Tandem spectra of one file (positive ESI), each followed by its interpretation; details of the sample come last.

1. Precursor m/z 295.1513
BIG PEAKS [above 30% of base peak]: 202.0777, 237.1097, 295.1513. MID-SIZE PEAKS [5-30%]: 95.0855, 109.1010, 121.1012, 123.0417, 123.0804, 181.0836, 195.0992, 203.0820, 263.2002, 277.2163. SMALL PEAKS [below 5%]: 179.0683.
Probably not a sample metabolite as such: magnesium adduct ion, MgC16H24O2Na+. (p = 0.56). Eluted at 660 s.

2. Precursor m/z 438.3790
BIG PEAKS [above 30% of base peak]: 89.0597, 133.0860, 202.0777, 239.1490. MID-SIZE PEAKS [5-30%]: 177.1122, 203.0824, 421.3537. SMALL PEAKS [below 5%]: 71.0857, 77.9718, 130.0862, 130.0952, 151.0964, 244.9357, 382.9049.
C23H52NO6+; most likely C23H48O6 as [M+NH4]+. No structure assigned. (p = 0.87). Eluted at 660 s.
Peak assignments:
  m/z 71.0857 C5H11+
  m/z 239.1490 C10H23O6+ loss of C13H29N
Possible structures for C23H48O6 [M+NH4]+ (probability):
  15% 2-[2-[2-[2-(2-tridecoxyethoxy)ethoxy]ethoxy]ethoxy]ethanol, CCCCCCCCCCCCCOCCOCCOCCOCCOCCO
  5% CCCCCCCCCCCC(C)OCCOCCOCCOCCOCCO (in silico)
  80% none of these

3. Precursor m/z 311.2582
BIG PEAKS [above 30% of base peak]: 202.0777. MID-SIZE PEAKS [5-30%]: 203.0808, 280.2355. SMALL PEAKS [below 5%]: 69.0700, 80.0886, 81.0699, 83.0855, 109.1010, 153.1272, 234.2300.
The ion is C19H35O3+. A better scan would help confirm this. Some main peaks are unassigned, so the spectrum may be mixed. Eluted at 662 s.

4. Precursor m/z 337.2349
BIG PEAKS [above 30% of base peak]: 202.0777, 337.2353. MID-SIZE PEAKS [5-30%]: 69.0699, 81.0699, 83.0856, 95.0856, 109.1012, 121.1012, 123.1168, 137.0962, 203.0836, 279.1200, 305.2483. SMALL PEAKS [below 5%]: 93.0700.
The ion is C18H34NaO4+. This ion alone may not settle the call. Eluted at 663 s.

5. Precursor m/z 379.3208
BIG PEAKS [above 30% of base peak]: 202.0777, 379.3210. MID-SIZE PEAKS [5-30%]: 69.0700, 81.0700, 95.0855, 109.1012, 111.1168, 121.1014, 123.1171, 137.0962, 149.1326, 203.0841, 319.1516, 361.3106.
The ion is C24H43O3+. Eluted at 663 s.

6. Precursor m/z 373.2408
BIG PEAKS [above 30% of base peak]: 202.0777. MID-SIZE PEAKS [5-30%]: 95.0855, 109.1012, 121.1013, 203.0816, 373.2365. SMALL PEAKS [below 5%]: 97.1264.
Low-mass fragments fit 121.1013 C9H13+, 109.1012 C8H13+, 95.0855 C7H11+. Ranked ion formulas (unconfirmed): C20H37O4S+ 0.22. Eluted at 664 s.

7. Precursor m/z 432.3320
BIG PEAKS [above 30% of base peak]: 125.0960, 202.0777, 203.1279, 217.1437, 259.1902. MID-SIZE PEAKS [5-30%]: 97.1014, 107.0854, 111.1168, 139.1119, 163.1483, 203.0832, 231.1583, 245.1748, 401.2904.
C23H46NO6+; most likely C23H42O6 as [M+NH4]+. No structure assigned. (p = 0.90). Eluted at 664 s.
Peak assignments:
  m/z 97.1014 C7H13+
  m/z 107.0854 C8H11+
  m/z 111.1168 C8H15+
  m/z 125.0960 C8H13O+
  m/z 139.1119 C9H15O+
  m/z 163.1483 C12H19+
  m/z 203.1279 C10H19O4+
  m/z 217.1437 C11H21O4+
  m/z 231.1583 C12H23O4+
  m/z 245.1748 C13H25O4+ loss of C10H21NO2
  m/z 259.1902 C14H27O4+ loss of C9H19NO2
  m/z 401.2904 C22H41O6+ loss of CH5N

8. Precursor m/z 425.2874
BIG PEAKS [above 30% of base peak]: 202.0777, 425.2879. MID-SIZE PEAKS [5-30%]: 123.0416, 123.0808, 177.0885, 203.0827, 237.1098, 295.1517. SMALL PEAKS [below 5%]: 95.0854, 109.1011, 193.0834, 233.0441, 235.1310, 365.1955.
Low-mass fragments fit 123.0808 C8H11O+. Ranked ion formulas (unconfirmed): C22H42NaO6+ 0.14. Eluted at 665 s.

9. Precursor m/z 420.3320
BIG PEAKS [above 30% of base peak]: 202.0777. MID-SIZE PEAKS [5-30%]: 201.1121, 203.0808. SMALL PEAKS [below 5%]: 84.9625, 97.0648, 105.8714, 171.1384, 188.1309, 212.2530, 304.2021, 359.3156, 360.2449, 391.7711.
Tentative composition C22H46NO6+. This ion alone may not settle the call. Eluted at 665 s.

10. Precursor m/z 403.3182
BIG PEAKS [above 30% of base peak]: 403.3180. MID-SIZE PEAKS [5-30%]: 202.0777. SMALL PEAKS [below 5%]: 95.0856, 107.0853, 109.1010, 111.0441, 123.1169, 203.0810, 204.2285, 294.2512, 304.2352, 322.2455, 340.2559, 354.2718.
The ion is C24H44NaO3+. This ion alone may not settle the call. Eluted at 666 s.

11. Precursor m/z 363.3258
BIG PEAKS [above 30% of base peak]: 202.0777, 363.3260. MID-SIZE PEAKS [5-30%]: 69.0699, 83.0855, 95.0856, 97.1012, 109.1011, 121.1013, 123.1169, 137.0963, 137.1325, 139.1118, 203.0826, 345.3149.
Tentative composition C24H43O2+. (p = 0.75). Eluted at 667 s.
Peak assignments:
  m/z 69.0699 C5H9+
  m/z 83.0855 C6H11+
  m/z 95.0856 C7H11+
  m/z 97.1012 C7H13+
  m/z 109.1011 C8H13+
  m/z 121.1013 C9H13+
  m/z 123.1169 C9H15+
  m/z 137.0963 C9H13O+
  m/z 137.1325 C10H17+
  m/z 139.1118 C9H15O+
  m/z 345.3149 C24H41O+ loss of H2O
  m/z 363.3260 C24H43O2+ precursor

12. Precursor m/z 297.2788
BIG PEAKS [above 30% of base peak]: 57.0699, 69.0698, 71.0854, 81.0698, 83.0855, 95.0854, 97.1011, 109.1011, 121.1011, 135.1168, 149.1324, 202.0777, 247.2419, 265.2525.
Tentatively the lipid FA 18:1 methyl ester (C19H36O2, [M+H]+). (p = 0.65). Eluted at 667 s.
Peak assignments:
  m/z 57.0699 C4H9+
  m/z 69.0698 C5H9+
  m/z 71.0854 C5H11+
  m/z 81.0698 C6H9+
  m/z 83.0855 C6H11+
  m/z 95.0854 C7H11+
  m/z 97.1011 C7H13+
  m/z 109.1011 C8H13+ loss of C11H24O2
  m/z 121.1011 C9H13+ loss of C10H24O2
  m/z 135.1168 C10H15+ loss of C9H22O2
  m/z 149.1324 C11H17+ loss of C8H20O2
  m/z 247.2419 C18H31+ loss of CH6O2
  m/z 265.2525 C18H33O+ loss of CH4O

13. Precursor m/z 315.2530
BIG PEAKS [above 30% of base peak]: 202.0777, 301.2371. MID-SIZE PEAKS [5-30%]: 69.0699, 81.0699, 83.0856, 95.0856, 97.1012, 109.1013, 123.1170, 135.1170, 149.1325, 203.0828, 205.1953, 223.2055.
Tentative composition C18H35O4+. (p = 0.56). Eluted at 667 s.
Peak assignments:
  m/z 69.0699 C5H9+
  m/z 81.0699 C6H9+
  m/z 83.0856 C6H11+
  m/z 95.0856 C7H11+
  m/z 97.1012 C7H13+
  m/z 109.1013 C8H13+
  m/z 123.1170 C9H15+ loss of C9H20O4
  m/z 135.1170 C10H15+ loss of C8H20O4
  m/z 149.1325 C11H17+ loss of C7H18O4
  m/z 205.1953 C15H25+ loss of C3H10O4
  m/z 223.2055 C15H27O+ loss of C3H8O3
  m/z 301.2371 C17H33O4+ loss of CH2

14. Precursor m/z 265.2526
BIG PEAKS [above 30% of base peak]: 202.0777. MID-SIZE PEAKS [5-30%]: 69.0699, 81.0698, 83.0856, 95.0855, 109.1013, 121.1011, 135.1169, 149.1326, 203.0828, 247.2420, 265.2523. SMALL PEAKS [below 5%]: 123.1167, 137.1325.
C18H33O+; most likely C18H32O as [M+H]+. No structure assigned. Eluted at 668 s.

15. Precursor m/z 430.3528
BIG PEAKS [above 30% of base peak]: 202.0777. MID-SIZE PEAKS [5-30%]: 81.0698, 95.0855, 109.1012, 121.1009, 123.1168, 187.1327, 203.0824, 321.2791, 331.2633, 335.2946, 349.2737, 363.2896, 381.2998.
C24H48NO5+; most likely C24H44O5 as [M+NH4]+. No structure assigned. Eluted at 668 s.

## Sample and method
Listed for the study as a whole: Synechococcus, environmental samples
Acquired on: Orbitrap Exploris 480
Sample: method: Pos mode, MS2, Orbitrap Exploris 480, C18; material: marine DOM extract only
Dataset: DOM Interlab Ring Trial LCMS - Lab 26
